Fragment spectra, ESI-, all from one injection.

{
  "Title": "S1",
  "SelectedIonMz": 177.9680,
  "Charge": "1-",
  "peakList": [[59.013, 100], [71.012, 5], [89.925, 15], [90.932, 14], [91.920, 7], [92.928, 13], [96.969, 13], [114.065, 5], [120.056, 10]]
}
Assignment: Reads as inorganic or metal-containing ion. Observed at 6.0 min. Collision energy 24.

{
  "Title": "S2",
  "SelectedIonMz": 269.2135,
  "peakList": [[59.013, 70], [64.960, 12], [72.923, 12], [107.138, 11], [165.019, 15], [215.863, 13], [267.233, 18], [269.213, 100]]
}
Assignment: Best ion formula, uncertain: C16H29O3-. This scan alone may not settle the call. The spectrum may be mixed. Observed at 6.0 min. Collision energy 24.

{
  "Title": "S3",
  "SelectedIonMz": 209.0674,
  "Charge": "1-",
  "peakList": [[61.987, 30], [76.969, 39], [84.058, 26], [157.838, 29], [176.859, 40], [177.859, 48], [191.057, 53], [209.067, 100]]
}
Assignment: Reads as inorganic or metal-containing ion. Observed at 6.0 min. Collision energy 24.

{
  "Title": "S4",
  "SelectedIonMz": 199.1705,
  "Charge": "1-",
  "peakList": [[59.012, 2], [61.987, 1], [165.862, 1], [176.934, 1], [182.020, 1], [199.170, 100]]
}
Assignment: Best ion formula, uncertain: C12H23O2-. This scan alone may not settle the call. Observed at 6.0 min. Collision energy 24.

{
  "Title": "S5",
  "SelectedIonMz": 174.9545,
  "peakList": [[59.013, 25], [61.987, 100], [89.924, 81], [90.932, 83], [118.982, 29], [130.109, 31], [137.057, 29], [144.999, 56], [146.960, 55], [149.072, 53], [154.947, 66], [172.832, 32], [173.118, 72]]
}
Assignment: Reads as inorganic or metal-containing ion. Observed at 6.0 min. Collision energy 24.

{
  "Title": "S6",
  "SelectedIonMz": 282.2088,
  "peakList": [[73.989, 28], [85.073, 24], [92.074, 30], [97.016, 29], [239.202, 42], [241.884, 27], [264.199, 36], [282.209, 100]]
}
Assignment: Best ion formula, uncertain: C16H28NO3-. This scan alone may not settle the call. Observed at 6.0 min. Collision energy 24.

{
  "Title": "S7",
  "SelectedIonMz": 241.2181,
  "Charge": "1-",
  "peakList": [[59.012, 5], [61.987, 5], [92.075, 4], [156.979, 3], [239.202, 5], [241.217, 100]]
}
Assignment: Best ion formula, uncertain: C15H29O2-. Observed at 6.0 min. Collision energy 24.

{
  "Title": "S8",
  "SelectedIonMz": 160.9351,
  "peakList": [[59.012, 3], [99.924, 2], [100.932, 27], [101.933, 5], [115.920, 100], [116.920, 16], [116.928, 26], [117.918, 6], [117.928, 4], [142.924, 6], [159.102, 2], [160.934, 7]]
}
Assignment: Reads as inorganic or metal-containing ion. Observed at 6.1 min. Collision energy 24.

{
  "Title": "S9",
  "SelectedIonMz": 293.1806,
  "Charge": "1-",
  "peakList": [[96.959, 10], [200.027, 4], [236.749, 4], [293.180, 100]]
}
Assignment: Best ion formula, uncertain: C14H29O4S-. Observed at 6.1 min. Collision energy 24.

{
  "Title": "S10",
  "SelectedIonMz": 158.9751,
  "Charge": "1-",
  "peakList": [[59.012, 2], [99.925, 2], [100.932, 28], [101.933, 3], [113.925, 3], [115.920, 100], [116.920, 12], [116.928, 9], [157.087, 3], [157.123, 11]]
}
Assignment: Reads as inorganic or metal-containing ion. Observed at 6.1 min. Collision energy 24.

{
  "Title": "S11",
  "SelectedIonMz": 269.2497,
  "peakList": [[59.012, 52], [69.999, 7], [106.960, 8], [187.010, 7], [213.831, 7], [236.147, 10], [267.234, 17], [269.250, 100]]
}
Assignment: Ion formula C17H33O2-; adduct and structure open. The spectrum may be mixed. Observed at 6.1 min. Collision energy 24.

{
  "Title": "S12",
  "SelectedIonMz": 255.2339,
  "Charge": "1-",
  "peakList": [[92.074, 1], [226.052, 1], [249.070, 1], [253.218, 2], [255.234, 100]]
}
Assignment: Best ion formula, uncertain: C16H31O2-. Observed at 6.1 min. Collision energy 24.

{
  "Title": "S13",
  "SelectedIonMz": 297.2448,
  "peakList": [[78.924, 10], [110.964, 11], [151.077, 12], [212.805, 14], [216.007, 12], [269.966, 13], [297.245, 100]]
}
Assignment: Best ion formula, uncertain: C18H33O3-. This scan alone may not settle the call. The spectrum may be mixed. Observed at 6.1 min. Collision energy 24.

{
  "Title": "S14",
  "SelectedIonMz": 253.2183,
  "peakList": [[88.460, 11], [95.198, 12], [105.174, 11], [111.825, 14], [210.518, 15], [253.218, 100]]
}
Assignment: Best ion formula, uncertain: C16H29O2-. This scan alone may not settle the call. Observed at 6.1 min. Collision energy 24.

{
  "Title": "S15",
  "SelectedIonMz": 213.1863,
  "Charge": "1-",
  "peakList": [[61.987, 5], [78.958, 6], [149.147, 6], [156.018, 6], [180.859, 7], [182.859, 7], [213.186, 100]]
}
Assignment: Best ion formula, uncertain: C13H25O2-. This scan alone may not settle the call. Observed at 6.2 min. Collision energy 24.

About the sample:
Species: Homo sapiens
MS platform: Thermo Q Exactive Orbitrap
Preparation in this study: Cells extracted with cold methanol (2e6 cells/mL), 30 min at -20C, clarified by centrifugation. Reversed-phase UPLC HSS T3, Q Exactive Orbitrap, top10 DDA, positive and negative modes; LipidSearch.
Run details: strain: THP1; genotype: IFITM3 overexpression; material: cultured cells; chromatography: Reversed phase; ACQUITY UPLC HSS T3 (150 x 2.1mm,1.8um); group: THP1 Oe-IFITM3
Project: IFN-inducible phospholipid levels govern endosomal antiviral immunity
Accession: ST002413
